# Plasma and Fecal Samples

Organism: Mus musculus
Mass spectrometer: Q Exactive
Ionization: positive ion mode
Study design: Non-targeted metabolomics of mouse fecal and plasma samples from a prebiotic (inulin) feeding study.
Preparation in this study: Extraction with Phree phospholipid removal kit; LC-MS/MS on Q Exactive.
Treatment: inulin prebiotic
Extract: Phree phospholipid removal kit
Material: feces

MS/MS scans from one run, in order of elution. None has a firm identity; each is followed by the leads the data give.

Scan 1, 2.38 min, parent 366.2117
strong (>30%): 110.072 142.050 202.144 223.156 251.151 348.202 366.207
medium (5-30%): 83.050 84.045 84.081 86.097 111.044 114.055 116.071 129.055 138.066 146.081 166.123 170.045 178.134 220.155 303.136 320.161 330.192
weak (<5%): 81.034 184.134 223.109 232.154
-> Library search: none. No formula scored well. Losses from the precursor: H2O to 348.202, C6H10O4 to 220.155. Fragments with one fitting formula: 166.123 C10H16NO+, 146.081 C6H12NO3+, 142.050 C6H8NO3+, 138.066 C6H8N3O+, 129.055 C6H9O3+, 116.071 C5H10NO2+, 114.055 C5H8NO2+, 111.044 C6H7O2+, 86.097 C5H12N+, 84.081 C5H10N+, 84.045 C4H6NO+, 83.050 C5H7O+.

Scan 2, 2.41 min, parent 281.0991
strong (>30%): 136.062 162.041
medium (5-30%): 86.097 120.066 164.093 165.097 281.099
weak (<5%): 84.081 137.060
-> Tentatively 3-hydroxy-2-(7H-purin-6-ylcarbamoylamino)butanoic acid, CC(O)C(NC(=O)Nc1ncnc2nc[nH]c12)C(=O)O (C10H12N6O4, [M+H]+).
Structure candidates for C10H12N6O4 [M+H]+, most likely first: 3-hydroxy-2-(7H-purin-6-ylcarbamoylamino)butanoic acid, CC(O)C(NC(=O)Nc1ncnc2nc[nH]c12)C(=O)O 0.65 | none of these 0.35
Fragment ions: m/z 281.099 C10H13N6O4+ (precursor) | m/z 164.093 C7H10N5+ | m/z 162.041 C6H4N5O+ | m/z 136.062 C5H6N5+ | m/z 120.066 C4H10NO3+

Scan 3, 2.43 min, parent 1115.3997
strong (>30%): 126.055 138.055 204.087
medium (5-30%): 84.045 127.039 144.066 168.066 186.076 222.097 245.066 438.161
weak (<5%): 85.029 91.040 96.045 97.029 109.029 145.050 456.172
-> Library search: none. No formula scored well. Fragments with one fitting formula: 144.066 C6H10NO3+, 138.055 C7H8NO2+, 127.039 C6H7O3+, 126.055 C6H8NO2+, 84.045 C4H6NO+.

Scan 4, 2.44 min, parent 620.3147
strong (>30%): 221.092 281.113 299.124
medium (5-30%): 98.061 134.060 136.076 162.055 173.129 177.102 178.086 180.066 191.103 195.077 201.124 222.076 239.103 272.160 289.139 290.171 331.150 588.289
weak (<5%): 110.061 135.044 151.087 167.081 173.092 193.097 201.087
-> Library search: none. No formula scored well. Fragments with one fitting formula: 136.076 C8H10NO+, 98.061 C5H8NO+.

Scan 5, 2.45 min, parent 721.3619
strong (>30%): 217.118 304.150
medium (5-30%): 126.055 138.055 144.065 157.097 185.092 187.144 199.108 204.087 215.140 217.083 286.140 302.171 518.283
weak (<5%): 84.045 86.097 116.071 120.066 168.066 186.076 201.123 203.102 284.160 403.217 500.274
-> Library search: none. No formula scored well. Losses from the precursor: C8H13NO5 to 518.283. Fragments with one fitting formula: 144.065 C6H10NO3+, 138.055 C7H8NO2+, 126.055 C6H8NO2+.

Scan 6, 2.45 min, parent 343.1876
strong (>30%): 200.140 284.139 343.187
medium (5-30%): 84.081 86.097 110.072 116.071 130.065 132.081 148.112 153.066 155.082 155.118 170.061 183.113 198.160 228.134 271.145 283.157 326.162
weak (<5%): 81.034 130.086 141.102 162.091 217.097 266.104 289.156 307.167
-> Ion formula probably C17H23N6O2+.
Structure candidates for C17H22N6O2 [M+H]+, most likely first: NC(N)=NCCCC1NC(=O)C(Cc2c[nH]c3ccccc23)NC1=O 0.17 | none of these 0.83
Fragment ions: m/z 343.187 C17H23N6O2+ (precursor) | m/z 326.162 C17H20N5O2+ (loss of NH3) | m/z 307.167 C17H19N6+ (loss of 2 H2O) | m/z 284.139 C16H18N3O2+ (loss of CH5N3) | m/z 283.157 C16H19N4O+ (loss of CH4N2O) | m/z 266.104 C14H12N5O+ (loss of C3H11NO) | m/z 217.097 C12H13N2O2+ | m/z 200.140 C9H18N3O2+ | m/z 183.113 C9H15N2O2+ | m/z 170.061 C11H8NO+ | m/z 162.091 C10H12NO+ | m/z 155.118 C8H15N2O+ | m/z 155.082 C7H11N2O2+ | m/z 153.066 C7H9N2O2+ | m/z 148.112 C10H14N+ | m/z 141.102 C7H13N2O+ | m/z 132.081 C9H10N+ | m/z 130.086 C6H12NO2+ | m/z 130.065 C9H8N+ | m/z 116.071 C5H10NO2+ | m/z 110.072 C5H8N3+ | m/z 86.097 C5H12N+ | m/z 84.081 C5H10N+ | m/z 81.034 C5H5O+

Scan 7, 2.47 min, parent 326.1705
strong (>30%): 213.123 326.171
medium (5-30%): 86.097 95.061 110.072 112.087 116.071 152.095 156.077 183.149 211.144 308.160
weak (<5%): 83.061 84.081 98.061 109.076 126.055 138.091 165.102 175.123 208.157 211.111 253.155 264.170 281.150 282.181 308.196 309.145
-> Tentatively O=C(O)C1CCCN1C(=O)C1CCCN1C(=O)C1CC(O)CN1 or a related isomer (C15H23N3O5, [M+H]+).
Structure candidates for C15H23N3O5 [M+H]+, most likely first: O=C(O)C1CCCN1C(=O)C1CCCN1C(=O)C1CC(O)CN1 0.56 | none of these 0.44
Fragment ions: m/z 326.171 C15H24N3O5+ (precursor) | m/z 309.145 C15H21N2O5+ (loss of NH3) | m/z 308.160 C15H22N3O4+ (loss of H2O) | m/z 282.181 C14H24N3O3+ (loss of CO2) | m/z 281.150 C14H21N2O4+ (loss of CH3NO) | m/z 264.170 C14H22N3O2+ (loss of CH2O3) | m/z 253.155 C13H21N2O3+ (loss of C2H3NO2) | m/z 213.123 C10H17N2O3+ | m/z 211.144 C11H19N2O2+ | m/z 183.149 C10H19N2O+ | m/z 175.123 C11H15N2+ | m/z 165.102 C9H13N2O+ | m/z 156.077 C6H10N3O2+ | m/z 126.055 C6H8NO2+ | m/z 116.071 C5H10NO2+ | m/z 112.087 C5H10N3+ | m/z 110.072 C5H8N3+ | m/z 98.061 C5H8NO+ | m/z 95.061 C5H7N2+ | m/z 86.097 C5H12N+ | m/z 84.081 C5H10N+ | m/z 83.061 C4H7N2+

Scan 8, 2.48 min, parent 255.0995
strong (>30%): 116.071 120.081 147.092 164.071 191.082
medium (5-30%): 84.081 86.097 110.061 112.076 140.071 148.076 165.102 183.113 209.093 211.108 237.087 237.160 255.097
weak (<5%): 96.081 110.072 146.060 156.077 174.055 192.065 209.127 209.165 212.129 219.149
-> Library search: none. No formula scored well. Fragments with one fitting formula: 165.102 C9H13N2O+, 147.092 C9H11N2+, 140.071 C7H10NO2+, 120.081 C8H10N+, 116.071 C5H10NO2+, 112.076 C6H10NO+, 110.061 C6H8NO+, 86.097 C5H12N+, 84.081 C5H10N+. Commonly read as 120.081 (phenylalanine immonium), though other structures fit.

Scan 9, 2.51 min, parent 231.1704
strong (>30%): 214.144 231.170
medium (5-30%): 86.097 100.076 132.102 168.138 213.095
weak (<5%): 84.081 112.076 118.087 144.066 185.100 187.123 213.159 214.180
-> Tentatively 2-(5-aminopentanoylamino)-4-methylpentanoic acid, CC(C)CC(NC(=O)CCCCN)C(=O)O or a related isomer (C11H22N2O3, [M+H]+).
Structure candidates for C11H22N2O3 [M+H]+, most likely first: 2-(5-aminopentanoylamino)-4-methylpentanoic acid, CC(C)CC(NC(=O)CCCCN)C(=O)O 0.63 | none of these 0.37
Fragment ions: m/z 231.170 C11H23N2O3+ (precursor) | m/z 214.144 C11H20NO3+ (loss of NH3) | m/z 168.138 C10H18NO+ (loss of CH5NO2) | m/z 132.102 C6H14NO2+ (loss of C5H9NO) | m/z 100.076 C5H10NO+ | m/z 86.097 C5H12N+ | m/z 84.081 C5H10N+

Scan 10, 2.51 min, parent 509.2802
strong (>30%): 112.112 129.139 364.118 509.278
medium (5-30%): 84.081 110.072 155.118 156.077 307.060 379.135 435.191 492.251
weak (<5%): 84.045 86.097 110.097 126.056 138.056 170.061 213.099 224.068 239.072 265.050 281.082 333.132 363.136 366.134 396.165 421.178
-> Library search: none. No formula scored well. Fragments with one fitting formula: 156.077 C6H10N3O2+, 129.139 C7H17N2+, 126.056 C6H8NO2+, 112.112 C7H14N+, 84.081 C5H10N+. Commonly read as 84.081 (lysine or pipecolate immonium), though other structures fit.

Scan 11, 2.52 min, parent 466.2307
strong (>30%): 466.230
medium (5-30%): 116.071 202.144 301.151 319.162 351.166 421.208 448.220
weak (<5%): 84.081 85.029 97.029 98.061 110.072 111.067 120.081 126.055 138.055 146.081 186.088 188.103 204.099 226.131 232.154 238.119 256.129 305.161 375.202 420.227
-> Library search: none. No formula scored well. Losses from the precursor: H2O to 448.220, CH3NO to 421.208, CH2O2 to 420.227. Fragments with one fitting formula: 146.081 C6H12NO3+, 138.055 C7H8NO2+, 126.055 C6H8NO2+, 120.081 C8H10N+, 116.071 C5H10NO2+, 98.061 C5H8NO+, 97.029 C5H5O2+, 85.029 C4H5O2+, 84.081 C5H10N+. Commonly read as 84.081 (lysine or pipecolate immonium), though other structures fit.

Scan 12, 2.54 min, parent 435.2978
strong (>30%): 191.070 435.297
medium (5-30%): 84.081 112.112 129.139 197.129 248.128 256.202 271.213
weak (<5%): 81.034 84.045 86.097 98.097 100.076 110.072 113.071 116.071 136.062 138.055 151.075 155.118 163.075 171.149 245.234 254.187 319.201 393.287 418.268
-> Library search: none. Tentative formulas, best first: C23H39N4O4+ 0.64. Top candidate: [M+H]+ of C23H38N4O4. If C23H39N4O4+: assigned ions: 271.213 C13H27N4O2+, 256.202 C13H26N3O2+, 254.187 C13H24N3O2+, 248.128 C14H18NO3+, 245.234 C12H29N4O+, 197.129 C10H17N2O2+, 191.070 C11H11O3+, 171.149 C9H19N2O+, 155.118 C8H15N2O+, 151.075 C9H11O2+, 136.062 C4H10NO4+, 129.139 C7H17N2+, 112.112 C7H14N+, 100.076 C5H10NO+, 98.097 C6H12N+, 86.097 C5H12N+, 84.081 C5H10N+.

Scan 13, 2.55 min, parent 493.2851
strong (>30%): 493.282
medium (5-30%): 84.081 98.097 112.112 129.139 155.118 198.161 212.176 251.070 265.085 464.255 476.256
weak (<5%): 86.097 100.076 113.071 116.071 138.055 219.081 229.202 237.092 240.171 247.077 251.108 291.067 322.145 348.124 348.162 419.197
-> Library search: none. No formula scored well. Fragments with one fitting formula: 155.118 C8H15N2O+, 138.055 C7H8NO2+, 129.139 C7H17N2+, 116.071 C5H10NO2+, 113.071 C5H9N2O+, 112.112 C7H14N+, 100.076 C5H10NO+, 98.097 C6H12N+, 86.097 C5H12N+, 84.081 C5H10N+. Commonly read as 84.081 (lysine or pipecolate immonium), though other structures fit.

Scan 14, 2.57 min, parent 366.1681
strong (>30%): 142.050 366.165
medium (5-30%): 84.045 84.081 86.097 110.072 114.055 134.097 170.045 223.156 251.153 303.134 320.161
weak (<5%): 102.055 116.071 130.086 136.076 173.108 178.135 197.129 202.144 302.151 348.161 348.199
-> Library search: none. No formula scored well. Fragments with one fitting formula: 142.050 C6H8NO3+, 134.097 C9H12N+, 114.055 C5H8NO2+, 86.097 C5H12N+, 84.081 C5H10N+, 84.045 C4H6NO+.

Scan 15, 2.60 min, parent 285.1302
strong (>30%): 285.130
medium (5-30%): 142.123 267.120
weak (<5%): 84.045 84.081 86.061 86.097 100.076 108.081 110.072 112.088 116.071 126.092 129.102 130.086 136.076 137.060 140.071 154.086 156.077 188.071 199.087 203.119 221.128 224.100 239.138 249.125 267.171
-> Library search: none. No formula scored well. Losses from the precursor: H2O to 267.120. Fragments with one fitting formula: 116.071 C5H10NO2+, 86.061 C4H8NO+, 84.081 C5H10N+. Commonly read as 84.081 (lysine or pipecolate immonium), though other structures fit.

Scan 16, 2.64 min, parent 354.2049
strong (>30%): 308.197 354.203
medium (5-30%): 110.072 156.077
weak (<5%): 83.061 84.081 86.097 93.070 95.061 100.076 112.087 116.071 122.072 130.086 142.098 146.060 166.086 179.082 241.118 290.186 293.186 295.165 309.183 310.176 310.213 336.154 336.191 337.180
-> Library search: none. No formula scored well. Fragments with one fitting formula: 142.098 C6H12N3O+, 116.071 C5H10NO2+, 112.087 C5H10N3+, 100.076 C5H10NO+, 95.061 C5H7N2+, 86.097 C5H12N+, 84.081 C5H10N+, 83.061 C4H7N2+. Commonly read as 84.081 (lysine or pipecolate immonium), though other structures fit.

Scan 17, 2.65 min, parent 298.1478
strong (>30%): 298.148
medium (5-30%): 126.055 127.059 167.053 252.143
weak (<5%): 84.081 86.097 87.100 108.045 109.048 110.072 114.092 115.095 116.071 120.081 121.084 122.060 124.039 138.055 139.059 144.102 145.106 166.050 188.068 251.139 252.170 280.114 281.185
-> Ion formula probably C14H21N2O5+. The selected precursor is its M+1 isotope peak.

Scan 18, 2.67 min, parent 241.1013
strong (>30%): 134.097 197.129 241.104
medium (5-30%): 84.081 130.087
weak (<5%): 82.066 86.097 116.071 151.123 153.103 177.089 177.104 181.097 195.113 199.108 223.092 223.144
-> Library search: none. Tentative formulas, best first: C11H17N2O2S+ 0.64. Top candidate: [M+H]+ of C11H16N2O2S. If C11H17N2O2S+: assigned ions: 197.129 C10H17N2O2+, 134.097 C9H12N+, 130.087 C6H12NO2+, 84.081 C5H10N+.

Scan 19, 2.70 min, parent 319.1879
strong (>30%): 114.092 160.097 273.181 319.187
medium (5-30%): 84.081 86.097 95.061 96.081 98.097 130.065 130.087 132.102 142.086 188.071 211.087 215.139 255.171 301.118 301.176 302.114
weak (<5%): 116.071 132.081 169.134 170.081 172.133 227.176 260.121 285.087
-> Ion formula probably C14H27N2O6+.
Fragment ions: m/z 319.187 C14H27N2O6+ (precursor) | m/z 301.176 C14H25N2O5+ (loss of H2O) | m/z 273.181 C13H25N2O4+ (loss of CH2O2) | m/z 255.171 C13H23N2O3+ (loss of CH2O2 + H2O) | m/z 215.139 C10H19N2O3+ | m/z 188.071 C11H10NO2+ | m/z 172.133 C9H18NO2+ | m/z 170.081 C8H12NO3+ | m/z 160.097 C7H14NO3+ | m/z 142.086 C7H12NO2+ | m/z 132.102 C6H14NO2+ | m/z 130.087 C6H12NO2+ | m/z 130.065 C9H8N+ | m/z 114.092 C6H12NO+ | m/z 98.097 C6H12N+ | m/z 96.081 C6H10N+ | m/z 95.061 C5H7N2+ | m/z 86.097 C5H12N+ | m/z 84.081 C5H10N+
